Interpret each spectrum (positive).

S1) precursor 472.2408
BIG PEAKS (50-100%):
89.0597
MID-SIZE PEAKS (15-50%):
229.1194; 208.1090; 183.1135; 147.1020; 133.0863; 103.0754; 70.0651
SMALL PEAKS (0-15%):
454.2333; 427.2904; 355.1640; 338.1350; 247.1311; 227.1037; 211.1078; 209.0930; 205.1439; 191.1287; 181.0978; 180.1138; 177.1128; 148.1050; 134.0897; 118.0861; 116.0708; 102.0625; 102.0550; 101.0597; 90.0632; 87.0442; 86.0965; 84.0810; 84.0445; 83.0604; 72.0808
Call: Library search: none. No confident formula. Small ions: 147.1020 C7H15O3+, 103.0754 C5H11O2+, 102.0550 C4H8NO2+, 101.0597 C5H9O2+, 89.0597 C4H9O2+, 87.0442 C4H7O2+, 84.0445 C4H6NO+, 72.0808 C4H10N+, 70.0651 C4H8N+. It comes off at 5.3 min.

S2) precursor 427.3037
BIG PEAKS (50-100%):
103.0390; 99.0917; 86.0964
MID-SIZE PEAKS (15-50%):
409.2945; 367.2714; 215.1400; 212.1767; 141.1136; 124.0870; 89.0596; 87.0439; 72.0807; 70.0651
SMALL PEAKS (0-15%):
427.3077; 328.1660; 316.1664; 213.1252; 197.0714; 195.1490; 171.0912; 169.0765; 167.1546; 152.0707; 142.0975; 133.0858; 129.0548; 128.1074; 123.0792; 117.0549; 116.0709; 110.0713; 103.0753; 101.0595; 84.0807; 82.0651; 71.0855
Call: Likely leupeptin, CC(=O)NC(CC(C)C)C(=O)NC(CC(C)C)C(=O)NC(C=O)CCCNC(=N)N or a close isomer (C20H38N6O4, [M+H]+). It comes off at 4.9 min.
Peak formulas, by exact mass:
427.3077: C20H39N6O4+ (precursor)
367.2714: C19H35N4O3+ (loss of CH4N2O)
215.1400: C10H19N2O3+
197.0714: C12H9N2O+
195.1490: C11H19N2O+
171.0912: C11H11N2+
169.0765: C11H9N2+
167.1546: C10H19N2+
152.0707: C8H10NO2+
142.0975: C6H12N3O+
141.1136: C6H13N4+
129.0548: C6H9O3+
128.1074: C7H14NO+
124.0870: C6H10N3+
117.0549: C5H9O3+
116.0709: C5H10NO2+
110.0713: C5H8N3+
103.0753: C5H11O2+
103.0390: C4H7O3+
101.0595: C5H9O2+
99.0917: C5H11N2+
87.0439: C4H7O2+
86.0964: C5H12N+
84.0807: C5H10N+
82.0651: C5H8N+
72.0807: C4H10N+
71.0855: C5H11+
70.0651: C4H8N+
Chance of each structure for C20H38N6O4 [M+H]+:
leupeptin, CC(=O)NC(CC(C)C)C(=O)NC(CC(C)C)C(=O)NC(C=O)CCCNC(=N)N: 0.76
Acetyl-leucyl-isoleucyl-argininal, CCC(C)C(NC(=O)C(CC(C)C)NC(C)=O)C(=O)NC(C=O)CCCNC(=N)N: 0.04
CCC(C)C(NC(=O)C(CC(C)C)NC(C)=O)C(=O)NC1CCCN(C(=N)N)C1O: 0.04
none of these: 0.16

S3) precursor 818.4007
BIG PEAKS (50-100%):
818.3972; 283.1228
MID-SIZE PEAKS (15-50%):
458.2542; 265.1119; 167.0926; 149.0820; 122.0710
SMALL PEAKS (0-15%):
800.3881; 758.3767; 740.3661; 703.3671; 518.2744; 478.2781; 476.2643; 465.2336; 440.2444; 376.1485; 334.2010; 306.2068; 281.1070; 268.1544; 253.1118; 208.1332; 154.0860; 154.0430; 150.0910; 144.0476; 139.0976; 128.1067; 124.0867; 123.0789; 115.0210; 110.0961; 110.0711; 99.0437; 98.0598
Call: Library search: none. No confident formula. Precursor loses H2O to 800.3881, C2H4O2 to 758.3767. Small ions: 167.0926 C7H11N4O+, 154.0860 C8H12NO2+, 149.0820 C7H9N4+, 139.0976 C6H11N4+, 124.0867 C6H10N3+, 122.0710 C6H8N3+, 110.0711 C5H8N3+, 98.0598 C5H8NO+. It comes off at 5.2 min.

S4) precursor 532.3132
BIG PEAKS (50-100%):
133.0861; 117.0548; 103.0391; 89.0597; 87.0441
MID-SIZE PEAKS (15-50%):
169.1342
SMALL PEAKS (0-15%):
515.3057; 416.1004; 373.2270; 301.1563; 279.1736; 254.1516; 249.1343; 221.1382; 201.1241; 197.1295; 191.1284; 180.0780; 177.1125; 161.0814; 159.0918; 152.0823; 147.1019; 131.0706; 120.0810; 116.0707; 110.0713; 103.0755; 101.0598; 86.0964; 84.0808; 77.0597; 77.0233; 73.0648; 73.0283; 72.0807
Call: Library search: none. No confident formula. Small ions: 169.1342 C9H17N2O+, 159.0918 C10H11N2+, 147.1019 C7H15O3+, 131.0706 C6H11O3+, 120.0810 C8H10N+, 117.0548 C5H9O3+, 103.0755 C5H11O2+, 103.0391 C4H7O3+, 101.0598 C5H9O2+, 89.0597 C4H9O2+, 87.0441 C4H7O2+, 86.0964 C5H12N+, 77.0597 C3H9O2+, 73.0648 C4H9O+, 72.0807 C4H10N+. It comes off at 5.1 min.

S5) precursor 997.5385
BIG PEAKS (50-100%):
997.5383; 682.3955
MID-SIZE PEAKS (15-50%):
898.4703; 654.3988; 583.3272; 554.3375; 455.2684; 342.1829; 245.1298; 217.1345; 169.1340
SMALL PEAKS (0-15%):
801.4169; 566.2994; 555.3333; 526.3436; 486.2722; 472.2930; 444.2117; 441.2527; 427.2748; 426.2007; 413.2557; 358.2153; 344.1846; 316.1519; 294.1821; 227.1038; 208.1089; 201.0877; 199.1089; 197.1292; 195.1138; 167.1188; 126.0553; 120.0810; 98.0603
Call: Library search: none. No confident formula. Small ions: 169.1340 C9H17N2O+, 126.0553 C6H8NO2+, 120.0810 C8H10N+, 98.0603 C5H8NO+. It comes off at 4.9 min.

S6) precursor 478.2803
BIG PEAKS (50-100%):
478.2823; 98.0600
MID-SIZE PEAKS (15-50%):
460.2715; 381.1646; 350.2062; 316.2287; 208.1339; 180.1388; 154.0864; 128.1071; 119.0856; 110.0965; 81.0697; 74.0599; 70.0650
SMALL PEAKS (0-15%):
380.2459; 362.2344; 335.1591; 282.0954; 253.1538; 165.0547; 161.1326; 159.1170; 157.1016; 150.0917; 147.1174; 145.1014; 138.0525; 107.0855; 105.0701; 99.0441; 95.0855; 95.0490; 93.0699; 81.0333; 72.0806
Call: Ion C26H40NO7+, likely [M+H]+ of C26H39NO7; structure open. It comes off at 5.4 min.
Peak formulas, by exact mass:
478.2823: C26H40NO7+ (precursor)
208.1339: C12H18NO2+
180.1388: C11H18NO+
165.0547: C9H9O3+
161.1326: C12H17+
159.1170: C12H15+
157.1016: C12H13+
154.0864: C8H12NO2+
150.0917: C9H12NO+
147.1174: C11H15+
145.1014: C11H13+
128.1071: C7H14NO+
119.0856: C9H11+
110.0965: C7H12N+
107.0855: C8H11+
105.0701: C8H9+
99.0441: C5H7O2+
98.0600: C5H8NO+
95.0855: C7H11+
95.0490: C6H7O+
93.0699: C7H9+
81.0697: C6H9+
81.0333: C5H5O+
74.0599: C3H8NO+
72.0806: C4H10N+
70.0650: C4H8N+
Chance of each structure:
CC(=O)OC(C)C=CC(=O)NC1CC(C)C(CC=C(C)C=CC2OCCC3(CO3)C2O)OC1C as [M+H]+: 0.43
CC(=CCC1OC(C)C(NC(=O)C=CC(C)O)CC1C)CCC1OC(CC(=O)O)CC2(CO2)C1O as [M+H-H2O]+: 0.04
none of these: 0.53

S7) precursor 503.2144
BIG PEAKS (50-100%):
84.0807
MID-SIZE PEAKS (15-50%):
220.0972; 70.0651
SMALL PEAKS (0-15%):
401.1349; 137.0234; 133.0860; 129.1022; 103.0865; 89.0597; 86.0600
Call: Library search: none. Formula candidates: C24H31N4O8+ (100% of fragment height). Small ions: 89.0597 C4H9O2+, 86.0600 C4H8NO+, 84.0807 C5H10N+, 70.0651 C4H8N+. It comes off at 5.3 min.

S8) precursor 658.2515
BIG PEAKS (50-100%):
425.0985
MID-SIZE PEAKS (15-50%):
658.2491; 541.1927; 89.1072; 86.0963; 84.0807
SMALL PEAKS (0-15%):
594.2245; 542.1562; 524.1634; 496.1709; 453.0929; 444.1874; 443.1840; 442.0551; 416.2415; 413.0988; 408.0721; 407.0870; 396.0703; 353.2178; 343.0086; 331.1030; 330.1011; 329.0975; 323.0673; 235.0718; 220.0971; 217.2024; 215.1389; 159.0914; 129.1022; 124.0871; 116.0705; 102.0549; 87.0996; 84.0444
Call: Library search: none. No confident formula. Small ions: 129.1022 C6H13N2O+, 116.0705 C5H10NO2+, 102.0549 C4H8NO2+, 89.1072 C4H13N2+, 86.0963 C5H12N+, 84.0807 C5H10N+. It comes off at 4.9 min.

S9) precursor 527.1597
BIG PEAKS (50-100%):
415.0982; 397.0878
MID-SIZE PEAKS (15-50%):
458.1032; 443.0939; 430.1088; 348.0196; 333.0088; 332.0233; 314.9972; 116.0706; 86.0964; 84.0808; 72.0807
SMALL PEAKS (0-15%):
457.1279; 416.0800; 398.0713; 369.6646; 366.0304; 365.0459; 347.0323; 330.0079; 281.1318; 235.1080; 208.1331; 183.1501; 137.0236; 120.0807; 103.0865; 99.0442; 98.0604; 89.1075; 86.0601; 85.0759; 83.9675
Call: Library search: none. No confident formula. Small ions: 120.0807 C8H10N+, 116.0706 C5H10NO2+, 103.0865 C4H11N2O+, 99.0442 C5H7O2+, 98.0604 C5H8NO+, 89.1075 C4H13N2+, 86.0964 C5H12N+, 86.0601 C4H8NO+, 85.0759 C4H9N2+, 84.0808 C5H10N+, 72.0807 C4H10N+. It comes off at 4.9 min.

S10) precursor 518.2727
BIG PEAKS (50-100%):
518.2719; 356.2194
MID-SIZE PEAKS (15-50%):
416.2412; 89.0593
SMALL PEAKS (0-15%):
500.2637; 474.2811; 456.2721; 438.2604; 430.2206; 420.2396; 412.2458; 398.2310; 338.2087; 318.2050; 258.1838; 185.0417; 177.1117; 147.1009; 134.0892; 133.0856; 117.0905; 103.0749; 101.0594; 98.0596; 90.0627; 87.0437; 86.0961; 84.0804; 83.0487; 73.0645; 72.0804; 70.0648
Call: Ion formula probably C26H41NNaO8+. Another ion of the same compound would help confirm this. It comes off at 5.4 min.
Peak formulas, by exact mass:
518.2719: C26H41NNaO8+ (precursor)
416.2412: C22H35NNaO5+
412.2458: C23H35NNaO4+
398.2310: C22H33NNaO4+
356.2194: C20H31NNaO3+
338.2087: C20H29NNaO2+
318.2050: C17H29NNaO3+
185.0417: C6H10NaO5+
117.0905: C6H13O2+
103.0749: C5H11O2+
101.0594: C5H9O2+
89.0593: C4H9O2+
87.0437: C4H7O2+
84.0804: C5H10N+
73.0645: C4H9O+
72.0804: C4H10N+
70.0648: C4H8N+

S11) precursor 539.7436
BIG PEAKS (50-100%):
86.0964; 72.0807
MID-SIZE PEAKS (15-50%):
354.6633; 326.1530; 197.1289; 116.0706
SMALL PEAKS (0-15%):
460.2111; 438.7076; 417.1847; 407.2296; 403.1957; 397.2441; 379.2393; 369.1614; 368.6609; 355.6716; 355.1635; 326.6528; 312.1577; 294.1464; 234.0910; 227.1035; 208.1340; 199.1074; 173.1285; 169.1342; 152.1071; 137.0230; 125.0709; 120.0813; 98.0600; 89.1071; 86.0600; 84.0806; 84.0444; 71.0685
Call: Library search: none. No confident formula. Small ions: 169.1342 C9H17N2O+, 152.1071 C9H14NO+, 125.0709 C6H9N2O+, 120.0813 C8H10N+, 116.0706 C5H10NO2+, 98.0600 C5H8NO+, 89.1071 C4H13N2+, 86.0964 C5H12N+, 84.0806 C5H10N+, 84.0444 C4H6NO+, 72.0807 C4H10N+. It comes off at 5.3 min.

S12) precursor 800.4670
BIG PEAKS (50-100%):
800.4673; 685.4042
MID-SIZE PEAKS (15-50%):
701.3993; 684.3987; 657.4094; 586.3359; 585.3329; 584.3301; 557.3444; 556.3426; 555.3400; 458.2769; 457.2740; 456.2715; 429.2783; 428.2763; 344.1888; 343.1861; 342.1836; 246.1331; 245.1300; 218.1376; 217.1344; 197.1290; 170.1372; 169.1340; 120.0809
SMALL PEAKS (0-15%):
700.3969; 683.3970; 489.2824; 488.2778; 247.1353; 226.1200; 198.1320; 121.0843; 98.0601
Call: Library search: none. No confident formula. Small ions: 169.1340 C9H17N2O+, 120.0809 C8H10N+, 98.0601 C5H8NO+. It comes off at 5.0 min.

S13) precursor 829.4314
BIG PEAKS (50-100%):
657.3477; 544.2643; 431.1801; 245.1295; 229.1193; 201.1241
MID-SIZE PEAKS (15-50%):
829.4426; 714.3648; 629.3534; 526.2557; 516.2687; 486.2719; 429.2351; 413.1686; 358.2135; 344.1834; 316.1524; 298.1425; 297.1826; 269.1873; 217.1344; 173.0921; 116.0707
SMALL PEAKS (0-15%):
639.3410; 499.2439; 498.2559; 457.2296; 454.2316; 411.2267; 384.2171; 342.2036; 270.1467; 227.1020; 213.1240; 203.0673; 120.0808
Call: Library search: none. No confident formula. Small ions: 173.0921 C7H13N2O3+, 120.0808 C8H10N+, 116.0707 C5H10NO2+. It comes off at 5.2 min.

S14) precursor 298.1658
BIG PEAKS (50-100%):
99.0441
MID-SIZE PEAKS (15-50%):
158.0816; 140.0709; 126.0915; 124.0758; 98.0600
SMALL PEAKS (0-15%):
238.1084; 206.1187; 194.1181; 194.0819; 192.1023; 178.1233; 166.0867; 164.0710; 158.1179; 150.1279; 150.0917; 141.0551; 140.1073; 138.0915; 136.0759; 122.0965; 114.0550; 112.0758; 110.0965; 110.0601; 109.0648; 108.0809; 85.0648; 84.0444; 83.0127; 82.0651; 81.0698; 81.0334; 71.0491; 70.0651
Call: Ion formula probably C15H24NO5+. It comes off at 5.4 min.
Peak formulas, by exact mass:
238.1084: C12H16NO4+ (loss of C3H8O)
194.1181: C11H16NO2+
194.0819: C10H12NO3+
192.1023: C11H14NO2+
178.1233: C11H16NO+
166.0867: C9H12NO2+
158.1179: C8H16NO2+
158.0816: C7H12NO3+
150.1279: C10H16N+
150.0917: C9H12NO+
140.0709: C7H10NO2+
138.0915: C8H12NO+
136.0759: C8H10NO+
126.0915: C7H12NO+
124.0758: C7H10NO+
114.0550: C5H8NO2+
110.0965: C7H12N+
110.0601: C6H8NO+
109.0648: C7H9O+
108.0809: C7H10N+
99.0441: C5H7O2+
98.0600: C5H8NO+
85.0648: C5H9O+
83.0127: C4H3O2+
82.0651: C5H8N+
81.0698: C6H9+
81.0334: C5H5O+
71.0491: C4H7O+
Chance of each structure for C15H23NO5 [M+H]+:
C=CCC1OCC(NC(=O)C=CC(C)OC(C)=O)C(C)O1: 0.29
none of these: 0.71

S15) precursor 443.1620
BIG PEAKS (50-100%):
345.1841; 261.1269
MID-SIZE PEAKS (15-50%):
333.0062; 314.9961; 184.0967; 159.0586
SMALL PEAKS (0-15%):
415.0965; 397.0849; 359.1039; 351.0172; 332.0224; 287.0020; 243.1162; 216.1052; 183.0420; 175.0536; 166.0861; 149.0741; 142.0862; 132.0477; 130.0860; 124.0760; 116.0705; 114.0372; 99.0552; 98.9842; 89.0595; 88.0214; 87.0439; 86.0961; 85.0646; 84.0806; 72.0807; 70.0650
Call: Ion C16H32N2O8PS+, likely [M+H]+ of C16H31N2O8PS; structure open. It comes off at 5.1 min.
Peak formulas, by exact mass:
359.1039: C11H24N2O7PS+ (loss of C5H8O)
345.1841: C16H29N2O4S+ (loss of H3PO4)
261.1269: C11H21N2O3S+
243.1162: C11H19N2O2S+
184.0967: C9H14NO3+
183.0420: C5H12O5P+
159.0586: C6H11N2OS+
142.0862: C7H12NO2+
132.0477: C5H10NOS+
114.0372: C5H8NS+
99.0552: C4H7N2O+
89.0595: C4H9O2+
88.0214: C3H6NS+
85.0646: C5H9O+
84.0806: C5H10N+
70.0650: C4H8N+

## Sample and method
Species: Burkholderia
Instrument: Orbitrap ID-X
Preparation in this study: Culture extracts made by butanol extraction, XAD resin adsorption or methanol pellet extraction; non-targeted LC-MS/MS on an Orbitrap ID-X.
This injection: method: Orbitrap ID-X LC-MS/MS; extract: XAD resin
Study: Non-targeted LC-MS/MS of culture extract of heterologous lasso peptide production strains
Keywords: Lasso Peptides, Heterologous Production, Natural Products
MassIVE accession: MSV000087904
